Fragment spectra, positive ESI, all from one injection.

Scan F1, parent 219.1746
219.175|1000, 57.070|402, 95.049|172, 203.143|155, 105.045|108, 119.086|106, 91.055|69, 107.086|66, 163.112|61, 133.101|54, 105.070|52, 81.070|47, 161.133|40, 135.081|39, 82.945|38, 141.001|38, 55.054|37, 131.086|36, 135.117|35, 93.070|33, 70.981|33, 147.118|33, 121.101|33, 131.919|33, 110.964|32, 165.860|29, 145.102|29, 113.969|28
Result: [M+H-H2O]+ of C15H24O2; best candidate, uncertain: 3,5-Di-tert-butyl-4-hydroxybenzyl alcohol, CC(C)(C)c1cc(CO)cc(C(C)(C)C)c1O. Estimated probability 0.51. Observed at 1819 s.
Ranked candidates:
- 0.51 3,5-Di-tert-butyl-4-hydroxybenzyl alcohol, CC(C)(C)c1cc(CO)cc(C(C)(C)C)c1O as [M+H-H2O]+
- 0.05 C=C1C=C(C(C)(C)C)C(=O)C(C(C)(C)C)=C1 as [M+H]+
- 0.44 not listed
Annotated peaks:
- 219.175 = C15H23O+ precursor
- 203.143 = C14H19O+ (CH4 lost)
- 163.112 = C11H15O+ (C4H8 lost)
- 161.133 = C12H17+ (C3H6O lost)
- 147.118 = C11H15+ (C4H8O lost)
- 145.102 = C11H13+ (C4H10O lost)
- 135.117 = C10H15+ (C5H8O lost)
- 135.081 = C9H11O+ (C6H12 lost)
- 133.101 = C10H13+ (C5H10O lost)
- 131.086 = C10H11+ (C5H12O lost)
- 121.101 = C9H13+ (C6H10O lost)
- 119.086 = C9H11+
- 107.086 = C8H11+
- 105.070 = C8H9+
- 95.049 = C6H7O+
- 93.070 = C7H9+
- 91.055 = C7H7+
- 81.070 = C6H9+
- 57.070 = C4H9+
- 55.054 = C4H7+

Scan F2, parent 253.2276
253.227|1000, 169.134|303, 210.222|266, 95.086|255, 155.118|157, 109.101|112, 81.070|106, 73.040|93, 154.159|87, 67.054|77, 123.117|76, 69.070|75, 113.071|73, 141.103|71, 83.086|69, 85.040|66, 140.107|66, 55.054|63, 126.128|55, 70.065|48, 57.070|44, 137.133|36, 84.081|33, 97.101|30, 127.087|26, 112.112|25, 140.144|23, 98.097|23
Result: Ion formula probably C15H29N2O+. A better scan would help confirm this. Estimated probability 0.79. Observed at 1811 s.
Annotated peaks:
- 253.227 = C15H29N2O+ precursor
- 210.222 = C14H28N+ (HNCO lost)
- 169.134 = C9H17N2O+ (C6H12 lost)
- 155.118 = C8H15N2O+ (C7H14 lost)
- 154.159 = C10H20N+ (C5H9NO lost)
- 141.103 = C7H13N2O+
- 140.144 = C9H18N+
- 140.107 = C8H14NO+
- 137.133 = C10H17+
- 127.087 = C6H11N2O+
- 126.128 = C8H16N+
- 123.117 = C9H15+
- 113.071 = C5H9N2O+
- 112.112 = C7H14N+
- 109.101 = C8H13+
- 98.097 = C6H12N+
- 97.101 = C7H13+
- 95.086 = C7H11+
- 85.040 = C3H5N2O+
- 84.081 = C5H10N+
- 83.086 = C6H11+
- 81.070 = C6H9+
- 73.040 = C2H5N2O+
- 70.065 = C4H8N+
- 69.070 = C5H9+
- 67.054 = C5H7+
- 57.070 = C4H9+
- 55.054 = C4H7+

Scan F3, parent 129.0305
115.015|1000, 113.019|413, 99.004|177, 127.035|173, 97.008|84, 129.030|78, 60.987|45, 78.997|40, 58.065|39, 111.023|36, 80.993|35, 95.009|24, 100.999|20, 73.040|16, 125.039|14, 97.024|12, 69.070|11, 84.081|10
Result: Reads as magnesium adduct ion (MgC6H5N2+). Estimated probability 0.94. Observed at 1809 s.

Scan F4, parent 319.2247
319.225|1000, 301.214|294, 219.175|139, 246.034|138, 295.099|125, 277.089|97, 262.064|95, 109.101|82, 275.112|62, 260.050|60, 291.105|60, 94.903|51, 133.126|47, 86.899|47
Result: C18H32NaO3+; most likely C18H32O3 as [M+Na]+. No structure assigned. Observed at 1814 s.

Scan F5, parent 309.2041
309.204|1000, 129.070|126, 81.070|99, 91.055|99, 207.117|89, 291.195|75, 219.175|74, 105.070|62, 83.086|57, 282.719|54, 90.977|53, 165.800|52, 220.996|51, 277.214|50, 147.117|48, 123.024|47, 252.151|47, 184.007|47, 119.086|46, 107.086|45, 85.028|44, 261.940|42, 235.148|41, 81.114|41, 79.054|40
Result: Ion formula probably C16H30NaO4+. Estimated probability 0.56. Observed at 1809 s.
Annotated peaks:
- 309.204 = C16H30NaO4+ precursor
- 291.195 = C16H28NaO3+ (H2O lost)
- 219.175 = C15H23O+ (CH7NaO3 lost)
- 147.117 = C11H15+
- 129.070 = C10H9+
- 119.086 = C9H11+
- 107.086 = C8H11+
- 105.070 = C8H9+
- 91.055 = C7H7+
- 85.028 = C4H5O2+
- 83.086 = C6H11+
- 81.070 = C6H9+
- 79.054 = C6H7+

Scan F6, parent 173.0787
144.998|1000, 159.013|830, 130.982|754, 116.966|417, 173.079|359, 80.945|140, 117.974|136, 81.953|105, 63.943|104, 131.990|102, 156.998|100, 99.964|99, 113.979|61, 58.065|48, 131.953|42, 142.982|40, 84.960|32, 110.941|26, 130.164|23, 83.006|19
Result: Ion formula probably C6H14NaO4+. Much of the strong signal is not assigned to this ion. Observed at 1820 s.

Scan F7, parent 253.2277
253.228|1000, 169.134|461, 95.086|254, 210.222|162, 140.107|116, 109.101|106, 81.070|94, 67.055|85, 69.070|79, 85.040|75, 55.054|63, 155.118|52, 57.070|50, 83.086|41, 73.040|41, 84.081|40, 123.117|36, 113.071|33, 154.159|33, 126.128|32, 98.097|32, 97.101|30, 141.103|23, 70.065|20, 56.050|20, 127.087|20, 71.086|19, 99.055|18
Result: Ion formula probably C15H29N2O+. Estimated probability 0.81. Observed at 1814 s.
Annotated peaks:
- 253.228 = C15H29N2O+ precursor
- 210.222 = C14H28N+ (HNCO lost)
- 169.134 = C9H17N2O+ (C6H12 lost)
- 155.118 = C8H15N2O+ (C7H14 lost)
- 154.159 = C10H20N+ (C5H9NO lost)
- 141.103 = C7H13N2O+
- 140.107 = C8H14NO+
- 127.087 = C6H11N2O+
- 126.128 = C8H16N+
- 123.117 = C9H15+
- 113.071 = C5H9N2O+
- 109.101 = C8H13+
- 98.097 = C6H12N+
- 97.101 = C7H13+
- 95.086 = C7H11+
- 85.040 = C3H5N2O+
- 84.081 = C5H10N+
- 83.086 = C6H11+
- 81.070 = C6H9+
- 73.040 = C2H5N2O+
- 71.086 = C5H11+
- 70.065 = C4H8N+
- 69.070 = C5H9+
- 67.055 = C5H7+
- 57.070 = C4H9+
- 56.050 = C3H6N+
- 55.054 = C4H7+

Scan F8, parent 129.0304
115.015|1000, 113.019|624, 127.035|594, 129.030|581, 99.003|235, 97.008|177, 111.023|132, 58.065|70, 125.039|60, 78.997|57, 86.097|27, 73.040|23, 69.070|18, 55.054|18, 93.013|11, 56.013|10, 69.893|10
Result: Reads as magnesium adduct ion (MgC6H5N2+). Estimated probability 0.94. Observed at 1815 s.

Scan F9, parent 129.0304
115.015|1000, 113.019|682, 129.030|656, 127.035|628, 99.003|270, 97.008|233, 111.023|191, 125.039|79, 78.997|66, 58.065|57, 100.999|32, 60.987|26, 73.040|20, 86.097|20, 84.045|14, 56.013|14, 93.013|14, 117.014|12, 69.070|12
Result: Reads as magnesium adduct ion (MgC6H5N2+). Estimated probability 0.94. Observed at 1812 s.

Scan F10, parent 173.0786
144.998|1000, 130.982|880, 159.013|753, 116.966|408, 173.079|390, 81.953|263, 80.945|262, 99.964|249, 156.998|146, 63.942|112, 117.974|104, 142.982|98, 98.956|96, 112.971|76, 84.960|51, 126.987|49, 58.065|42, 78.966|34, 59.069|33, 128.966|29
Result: Ion formula probably C6H14NaO4+. Much of the strong signal is not assigned to this ion. Observed at 1814 s.

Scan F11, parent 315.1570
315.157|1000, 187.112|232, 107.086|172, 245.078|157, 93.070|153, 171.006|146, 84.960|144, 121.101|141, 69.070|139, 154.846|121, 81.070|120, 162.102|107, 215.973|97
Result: Ion formula probably C17H24NaO4+. Estimated probability 0.77. Observed at 1817 s.
Ranked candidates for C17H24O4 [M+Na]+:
- 0.13 2-[4-(2-methoxyphenyl)-2-propan-2-yloxan-4-yl]acetic acid, COc1ccccc1C1(CC(=O)O)CCOC(C(C)C)C1
- 0.04 CCC1(C)CC(CC(=O)O)(c2ccccc2OC)CCO1
- 0.83 not listed
Annotated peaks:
- 315.157 = C17H24NaO4+ precursor
- 245.078 = C12H14NaO4+ (C5H10 lost)
- 187.112 = C13H15O+
- 121.101 = C9H13+
- 107.086 = C8H11+
- 93.070 = C7H9+
- 81.070 = C6H9+
- 69.070 = C5H9+

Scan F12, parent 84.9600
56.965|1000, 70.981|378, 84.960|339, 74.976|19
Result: Reads as calcium adduct ion (CaCHO2+). Estimated probability 0.93. Observed at 1809 s.

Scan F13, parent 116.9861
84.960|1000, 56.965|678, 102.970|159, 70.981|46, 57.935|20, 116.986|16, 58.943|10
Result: Reads as inorganic or metal-containing ion. Estimated probability 0.80. Observed at 1812 s.

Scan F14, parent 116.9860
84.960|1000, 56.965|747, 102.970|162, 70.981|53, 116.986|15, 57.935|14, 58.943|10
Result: Reads as inorganic or metal-containing ion. Estimated probability 0.80. Observed at 1817 s.

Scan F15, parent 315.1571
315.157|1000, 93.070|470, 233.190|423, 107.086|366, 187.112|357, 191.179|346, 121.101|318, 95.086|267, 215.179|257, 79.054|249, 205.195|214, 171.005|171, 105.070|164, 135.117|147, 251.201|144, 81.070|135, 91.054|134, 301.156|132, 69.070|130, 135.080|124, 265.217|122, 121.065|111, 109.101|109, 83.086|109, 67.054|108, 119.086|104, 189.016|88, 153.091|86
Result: C17H24NaO4+; most likely C17H24O4 as [M+Na]+. No structure assigned. Estimated probability 0.88. Observed at 1814 s.
Annotated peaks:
- 315.157 = C17H24NaO4+ precursor
- 191.179 = C14H23+
- 189.016 = C8H6NaO4+
- 187.112 = C13H15O+
- 153.091 = C9H13O2+
- 135.117 = C10H15+
- 135.080 = C9H11O+
- 121.101 = C9H13+
- 121.065 = C8H9O+
- 119.086 = C9H11+
- 109.101 = C8H13+
- 107.086 = C8H11+
- 105.070 = C8H9+
- 95.086 = C7H11+
- 93.070 = C7H9+
- 91.054 = C7H7+
- 83.086 = C6H11+
- 81.070 = C6H9+
- 79.054 = C6H7+
- 69.070 = C5H9+
- 67.054 = C5H7+

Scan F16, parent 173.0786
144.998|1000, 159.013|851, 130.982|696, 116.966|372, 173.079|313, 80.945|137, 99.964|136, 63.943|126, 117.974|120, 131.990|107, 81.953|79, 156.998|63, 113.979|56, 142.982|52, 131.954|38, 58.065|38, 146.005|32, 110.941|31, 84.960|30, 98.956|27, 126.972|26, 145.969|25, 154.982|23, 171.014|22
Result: Ion formula probably C6H14NaO4+. Much of the strong signal is not assigned to this ion. Observed at 1811 s.

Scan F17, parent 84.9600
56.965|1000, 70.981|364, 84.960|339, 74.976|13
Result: Reads as calcium adduct ion (CaCHO2+). Estimated probability 0.93. Observed at 1818 s.

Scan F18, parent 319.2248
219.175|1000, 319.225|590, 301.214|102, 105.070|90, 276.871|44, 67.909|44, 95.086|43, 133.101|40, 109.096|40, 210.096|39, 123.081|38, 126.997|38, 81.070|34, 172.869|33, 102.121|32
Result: C18H32NaO3+; most likely C18H32O3 as [M+Na]+. No structure assigned. A better scan would help confirm this. Estimated probability 0.83. Observed at 1817 s.
Annotated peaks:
- 319.225 = C18H32NaO3+ precursor
- 301.214 = C18H30NaO2+ (H2O lost)
- 219.175 = C15H23O+
- 133.101 = C10H13+
- 105.070 = C8H9+
- 95.086 = C7H11+

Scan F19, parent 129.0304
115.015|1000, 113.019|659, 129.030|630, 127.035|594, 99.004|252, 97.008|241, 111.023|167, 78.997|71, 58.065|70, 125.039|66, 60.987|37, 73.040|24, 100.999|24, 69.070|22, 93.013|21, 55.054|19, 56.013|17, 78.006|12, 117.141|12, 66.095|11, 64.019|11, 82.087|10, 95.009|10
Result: Reads as magnesium adduct ion (MgC6H5N2+). Estimated probability 0.94. Observed at 1818 s.

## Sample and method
Organism or sample type: Mus musculus
MS platform: Orbitrap ID-X
Preparation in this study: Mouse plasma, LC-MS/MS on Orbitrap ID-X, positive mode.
Study design: Mouse plasma metabolomics after treatment with snake venom from Bothrops atrox and Daboia russelii. Plasma was sampled at several time points after venom injection and compared with controls.
Sample: method: positive mode, Orbitrap ID-X; material: plasma; treatment: Bothrops atrox venom; time: 3 h
Study: Snake Metabolomics bothrops Daboia
